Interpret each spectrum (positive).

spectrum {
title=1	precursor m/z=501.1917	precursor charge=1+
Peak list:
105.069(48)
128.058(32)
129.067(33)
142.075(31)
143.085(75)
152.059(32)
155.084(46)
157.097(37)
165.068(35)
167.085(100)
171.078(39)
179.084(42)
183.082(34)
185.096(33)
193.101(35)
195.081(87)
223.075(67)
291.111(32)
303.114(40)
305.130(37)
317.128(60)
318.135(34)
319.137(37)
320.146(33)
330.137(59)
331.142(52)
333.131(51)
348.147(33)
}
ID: By mass alone: 143.085 C11H11+, 105.069 C8H9+. Formula: undetermined. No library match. Observed at 1305 s.

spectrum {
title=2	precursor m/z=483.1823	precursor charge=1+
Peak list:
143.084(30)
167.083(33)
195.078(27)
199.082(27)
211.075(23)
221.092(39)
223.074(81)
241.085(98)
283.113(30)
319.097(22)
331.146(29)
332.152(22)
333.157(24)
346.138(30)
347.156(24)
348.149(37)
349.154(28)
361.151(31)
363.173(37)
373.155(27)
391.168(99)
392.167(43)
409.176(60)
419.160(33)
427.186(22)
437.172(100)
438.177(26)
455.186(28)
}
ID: Neutral losses: CO to 455.186. By mass alone: 143.084 C11H11+. Formula: undetermined. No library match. Observed at 1306 s.

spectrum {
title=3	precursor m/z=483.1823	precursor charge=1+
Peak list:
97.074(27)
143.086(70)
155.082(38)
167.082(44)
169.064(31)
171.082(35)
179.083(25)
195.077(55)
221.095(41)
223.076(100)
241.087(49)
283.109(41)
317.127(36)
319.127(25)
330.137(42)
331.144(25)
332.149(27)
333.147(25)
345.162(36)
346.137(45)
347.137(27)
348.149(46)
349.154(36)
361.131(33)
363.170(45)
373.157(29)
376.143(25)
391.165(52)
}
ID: By mass alone: 143.086 C11H11+. Formula: undetermined. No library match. Observed at 1306 s.

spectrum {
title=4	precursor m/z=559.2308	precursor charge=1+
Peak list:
97.074(6)
111.089(5)
285.107(64) "C15H18NaO4+"
286.112(9)
297.107(100) "C16H18NaO4+"
298.113(15)
}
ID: Ion formula probably C31H36NaO8+. Another ion of the same compound would help confirm this. Estimated probability 0.72. Observed at 1307 s.

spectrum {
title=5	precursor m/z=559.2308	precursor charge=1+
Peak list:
59.061(7)
97.075(6)
111.090(12)
165.079(5)
173.095(4) "C12H13O+"
231.106(5)
247.132(6) "C15H19O3+"
285.108(57) "C15H18NaO4+"
286.117(12)
297.109(100)
297.252(5)
298.109(13)
}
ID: Ion formula probably C31H36NaO8+. Another ion of the same compound would help confirm this. Estimated probability 0.68. Observed at 1307 s.

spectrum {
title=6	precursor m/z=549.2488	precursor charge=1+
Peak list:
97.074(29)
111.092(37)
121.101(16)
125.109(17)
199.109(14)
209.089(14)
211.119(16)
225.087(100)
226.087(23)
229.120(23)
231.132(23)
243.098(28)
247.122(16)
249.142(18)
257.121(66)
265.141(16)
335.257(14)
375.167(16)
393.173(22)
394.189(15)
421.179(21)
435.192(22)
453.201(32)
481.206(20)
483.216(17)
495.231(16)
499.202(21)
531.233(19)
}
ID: By mass alone: 121.101 C9H13+, 111.092 C6H11N2+. Formula: undetermined. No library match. Observed at 1308 s.

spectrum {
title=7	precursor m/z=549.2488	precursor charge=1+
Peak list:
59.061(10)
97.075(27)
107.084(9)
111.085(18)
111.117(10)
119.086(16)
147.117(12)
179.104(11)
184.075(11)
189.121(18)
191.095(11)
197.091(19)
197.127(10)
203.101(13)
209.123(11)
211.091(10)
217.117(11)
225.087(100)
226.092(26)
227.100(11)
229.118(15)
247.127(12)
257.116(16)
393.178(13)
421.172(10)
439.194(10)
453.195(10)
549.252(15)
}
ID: By mass alone: 147.117 C11H15+, 111.117 C8H15+, 59.061 C2H7N2+. Formula: undetermined. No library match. Observed at 1308 s.

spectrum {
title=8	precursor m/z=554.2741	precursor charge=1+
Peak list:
97.074(8)
111.091(14)
155.081(5)
183.080(60) "C13H11O+"
183.169(4)
184.085(8)
197.095(14) "C14H13O+"
201.093(10)
215.104(9) "C14H15O2+"
225.091(31) "C15H13O2+"
226.091(10) "C7H16NO7+"
227.102(24)
243.099(100) "C15H15O3+"
244.104(12)
263.126(17) "C15H19O4+"
275.128(50) "C16H19O4+"
276.134(7)
459.214(4) "C29H31O5+ (C2H9NO3 lost)"
487.207(8) "C30H31O6+ (CH9NO2 lost)"
505.223(11) "C30H33O7+ (CH7NO lost)"
506.220(4)
554.272(4) "precursor"
}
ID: C31H40NO8+; most likely C31H36O8 as [M+NH4]+. No structure assigned. Estimated probability 0.89. Observed at 1310 s.

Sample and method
Sample origin: Sarcandra hainanensis
Mass spectrometer: 6520B Q-TOF LC/MS
Study design: UPLC-MS/MS profiling of a Sarcandra hainanensis plant extract to discover lindenane sesquiterpenoids. Runs differ only by the precursor m/z range acquired; there is no comparison between experimental groups.
Preparation in this study: Plant extract analysed by UPLC-MS/MS on an Agilent 6520B Q-TOF in positive mode, with separate acquisitions for precursor ranges 200-400, 400-600 and 600-1000.
Run details: material: plant extract
Title: UPLC-MS/MS data of Sarcandra hainanensis extract
